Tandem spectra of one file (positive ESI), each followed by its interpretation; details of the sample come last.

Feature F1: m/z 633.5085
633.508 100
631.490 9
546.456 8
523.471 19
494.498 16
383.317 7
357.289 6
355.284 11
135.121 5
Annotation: Best ion formula, uncertain: C37H70NaO6+. Elutes at 616 s.

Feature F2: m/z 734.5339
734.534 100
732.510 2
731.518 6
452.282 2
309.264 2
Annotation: Composition C44H73NNaO6+; not identified further. This ion alone may not settle the call. Elutes at 640 s.

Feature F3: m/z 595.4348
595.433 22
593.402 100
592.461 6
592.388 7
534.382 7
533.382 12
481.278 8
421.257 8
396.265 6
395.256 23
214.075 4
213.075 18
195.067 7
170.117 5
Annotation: Best ion formula, uncertain: C36H60NaO5+. This ion alone may not settle the call. Some main peaks are unassigned, so the spectrum may be mixed. Elutes at 601 s.

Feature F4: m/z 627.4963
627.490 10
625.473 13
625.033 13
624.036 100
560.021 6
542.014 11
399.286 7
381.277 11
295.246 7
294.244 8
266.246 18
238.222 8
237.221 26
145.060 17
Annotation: Best ion formula, uncertain: C35H67N2O7+. Some main peaks are unassigned, so the spectrum may be mixed. Elutes at 625 s.

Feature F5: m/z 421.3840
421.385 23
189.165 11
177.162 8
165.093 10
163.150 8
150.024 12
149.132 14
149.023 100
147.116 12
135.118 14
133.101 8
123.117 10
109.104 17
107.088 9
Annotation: Small ions: 163.150 C12H19+, 135.118 C10H15+, 133.101 C10H13+, 123.117 C9H15+. Elutes at 614 s.

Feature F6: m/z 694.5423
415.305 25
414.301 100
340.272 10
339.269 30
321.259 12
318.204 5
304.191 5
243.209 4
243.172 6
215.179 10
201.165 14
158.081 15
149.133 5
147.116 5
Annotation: [M+H-H2O]+ of C44H73NO6; a weak lead is CCCCCC=CCC=CCCCCCCCC(=O)OC1CCC2(C)C(CCC3C2CC(O)C2(C)C(C(C)CCC(=O)NCC(=O)O)CCC32)C1 or something close to it. Elutes at 619 s.
Annotated peaks: 147.116 C11H15+; 149.133 C11H17+; 158.081 C7H12NO3+; 201.165 C15H21+; 215.179 C16H23+; 243.209 C18H27+; 304.191 C18H26NO3+; 321.259 C24H33+; 339.269 C24H35O+; 414.301 C26H40NO3+
Chance of each structure for C44H73NO6 [M+H-H2O]+: CCCCCC=CCC=CCCCCCCCC(=O)OC1CCC2(C)C(CCC3C2CC(O)C2(C)C(C(C)CCC(=O)NCC(=O)O)CCC32)C1: 0.58; none of these: 0.42

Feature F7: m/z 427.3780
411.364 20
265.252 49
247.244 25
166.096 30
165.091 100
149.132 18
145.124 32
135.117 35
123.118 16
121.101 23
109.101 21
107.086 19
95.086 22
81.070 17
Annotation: Tentative formulas, best first: C26H51O4+ 0.57. The first would be C26H50O4 as [M+H]+. Under C26H51O4+: main product ions: 265.252 C18H33O+, 165.091 C10H13O2+, 149.132 C11H17+, 145.124 C8H17O2+, 135.117 C10H15+, 123.118 C9H15+, 121.101 C9H13+, 109.101 C8H13+, 107.086 C8H11+, 95.086 C7H11+, 81.070 C6H9+. Elutes at 604 s.

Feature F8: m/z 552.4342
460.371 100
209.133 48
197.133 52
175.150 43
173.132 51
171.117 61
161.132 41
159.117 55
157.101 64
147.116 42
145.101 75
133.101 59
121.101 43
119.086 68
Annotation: Small ions: 171.117 C13H15+, 159.117 C12H15+, 157.101 C12H13+, 145.101 C11H13+, 133.101 C10H13+, 119.086 C9H11+. Elutes at 669 s.

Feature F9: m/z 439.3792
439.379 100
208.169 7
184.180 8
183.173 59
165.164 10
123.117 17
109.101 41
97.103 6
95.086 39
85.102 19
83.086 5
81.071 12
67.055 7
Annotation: Composition C27H51O4+; not identified further. Likely class: Glycerolipids. Elutes at 619 s.
Annotated peaks: 67.055 C5H7+; 81.071 C6H9+; 83.086 C6H11+; 85.102 C6H13+; 95.086 C7H11+; 97.103 C7H13+; 109.101 C8H13+; 123.117 C9H15+; 165.164 C12H21+; 183.173 C12H23O+; 439.379 precursor

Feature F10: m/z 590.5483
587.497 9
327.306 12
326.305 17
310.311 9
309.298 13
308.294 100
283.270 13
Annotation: [M+H]+ of C38H71NO3; a weak lead is 2-[(9Z)-octadecenoylamino]ethyl (9Z)-octadecenoate, CCCCCCCCC=CCCCCCCCC(=O)NCCOC(=O)CCCCCCCC=CCCCCCCCC or something close to it. Likely class: Fatty Acyls. Elutes at 745 s.
Annotated peaks: 308.294 C20H38NO+; 310.311 C20H40NO+; 326.305 C20H40NO2+
Chance of each structure for C38H71NO3 [M+H]+: 2-[(9Z)-octadecenoylamino]ethyl (9Z)-octadecenoate, CCCCCCCCC=CCCCCCCCC(=O)NCCOC(=O)CCCCCCCC=CCCCCCCCC: 0.59; none of these: 0.41

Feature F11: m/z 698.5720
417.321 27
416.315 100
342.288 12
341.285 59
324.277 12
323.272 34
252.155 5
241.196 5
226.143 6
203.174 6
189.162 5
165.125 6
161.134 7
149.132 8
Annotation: [M+H]+ of C44H75NO5; a weak lead is CCCCCCCCC=CCCCCCCCC(=O)OC1CCC2(C)C(CCC3C2CCC2(C)C(C(C)CCC(=O)NCC(=O)O)CCC32)C1 or something close to it. Likely class: Steroids and steroid derivatives. Elutes at 709 s.
Annotated peaks: 149.132 C11H17+; 226.143 C12H20NO3+; 241.196 C18H25+; 323.272 C24H35+; 341.285 C24H37O+; 416.315 C26H42NO3+
Chance of each structure for C44H75NO5 [M+H]+: CCCCCCCCC=CCCCCCCCC(=O)OC1CCC2(C)C(CCC3C2CCC2(C)C(C(C)CCC(=O)NCC(=O)O)CCC32)C1: 0.64; none of these: 0.36

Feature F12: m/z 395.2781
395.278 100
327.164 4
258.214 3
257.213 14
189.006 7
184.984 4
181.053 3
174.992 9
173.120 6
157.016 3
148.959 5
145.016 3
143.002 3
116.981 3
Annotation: Unassigned. Elutes at 531 s.

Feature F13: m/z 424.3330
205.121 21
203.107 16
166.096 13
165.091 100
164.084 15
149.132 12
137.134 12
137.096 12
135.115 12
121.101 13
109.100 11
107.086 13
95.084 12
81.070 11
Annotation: Small ions: 137.134 C10H17+, 107.086 C8H11+, 81.070 C6H9+. Elutes at 605 s.

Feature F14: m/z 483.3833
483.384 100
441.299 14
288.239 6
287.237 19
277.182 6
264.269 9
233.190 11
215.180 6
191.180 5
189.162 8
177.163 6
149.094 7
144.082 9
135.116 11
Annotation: Best ion formula, uncertain: C32H51O3+. Elutes at 609 s.

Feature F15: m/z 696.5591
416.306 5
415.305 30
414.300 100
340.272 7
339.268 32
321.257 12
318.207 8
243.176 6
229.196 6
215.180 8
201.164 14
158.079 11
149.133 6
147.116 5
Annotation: Best ion formula, uncertain: C44H74NO5+. Elutes at 645 s.
Annotated peaks: 147.116 C11H15+; 149.133 C11H17+; 201.164 C15H21+; 215.180 C16H23+; 229.196 C17H25+; 243.176 C17H23O+; 318.207 C19H28NO3+; 321.257 C24H33+; 339.268 C24H35O+; 414.300 C26H40NO3+

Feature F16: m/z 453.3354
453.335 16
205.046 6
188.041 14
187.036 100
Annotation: Best ion formula, uncertain: C28H46NaO3+. Elutes at 637 s.
Annotated peaks: 187.036 C9H8NaO3+; 453.335 precursor
Chance of each structure for C28H46O3 [M+Na]+: Cc1c(O)cc2c(c1C=O)OC(C)(CCCC(C)CCCC(C)CCCC(C)C)CC2: 0.11; Cc1cc(O)c(C=O)c2c1OC(C)(CCCC(C)CCCC(C)CCCC(C)C)CC2: 0.10; CC(=O)c1c(O)ccc2c1OC(C)(CCCC(C)CCCC(C)CCCC(C)C)CC2: 0.06; CC(=O)c1cc2c(cc1O)OC(C)(CCCC(C)CCCC(C)CCCC(C)C)CC2: 0.04; none of these: 0.69

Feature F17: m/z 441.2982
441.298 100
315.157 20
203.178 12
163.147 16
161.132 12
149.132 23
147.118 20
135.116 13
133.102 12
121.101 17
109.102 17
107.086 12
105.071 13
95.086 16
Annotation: [M+Na]+ of C26H42O4; a weak lead is 2-O-(7-methyloctyl) 1-O-nonyl benzene-1,2-dicarboxylate, CCCCCCCCCOC(=O)c1ccccc1C(=O)OCCCCCCC(C)C or something close to it. Likely class: Benzene and substituted derivatives. This ion alone may not settle the call. Elutes at 609 s.
Annotated peaks: 95.086 C7H11+; 105.071 C8H9+; 107.086 C8H11+; 109.102 C8H13+; 121.101 C9H13+; 133.102 C10H13+; 149.132 C11H17+; 161.132 C12H17+; 315.157 C17H24NaO4+; 441.298 precursor

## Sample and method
Species: Homo sapiens
MS platform: maXis
Study design: Untargeted LC-MS/MS metabolomics of human fecal samples extracted with methanol.
Preparation in this study: Standard methanol extraction of feces; C18 reversed-phase UHPLC; Bruker maXis Impact Q-TOF, positive mode LC-MS/MS.
Extract: methanol
Material: feces
Method: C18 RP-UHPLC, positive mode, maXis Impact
Data set: DDW fecal samples
